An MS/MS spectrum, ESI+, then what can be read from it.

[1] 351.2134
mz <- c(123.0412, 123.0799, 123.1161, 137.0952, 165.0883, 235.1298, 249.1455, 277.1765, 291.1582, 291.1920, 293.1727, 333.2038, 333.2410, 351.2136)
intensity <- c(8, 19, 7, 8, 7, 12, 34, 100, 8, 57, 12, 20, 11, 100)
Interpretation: Likely formula C18H32O5 ([M+Na]+, ion C18H32NaO5+). Estimated probability 0.77. Retention time: 502 s.
Assigned peaks: 351.2136 C18H32NaO5+ (precursor) | 333.2038 C18H30NaO4+ (H2O lost) | 291.1920 C16H28NaO3+ (C2H4O2 lost) | 277.1765 C15H26NaO3+ (C3H6O2 lost) | 249.1455 C13H22NaO3+ (C5H10O2 lost) | 235.1298 C12H20NaO3+ (C6H12O2 lost) | 165.0883 C8H14NaO2+ (C10H18O3 lost) | 137.0952 C9H13O+ | 123.1161 C9H15+ | 123.0799 C8H11O+

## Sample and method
Acquired on: LTQ Orbitrap Elite
Run details: run type: standard; material: sea spray aerosol on filter
Study: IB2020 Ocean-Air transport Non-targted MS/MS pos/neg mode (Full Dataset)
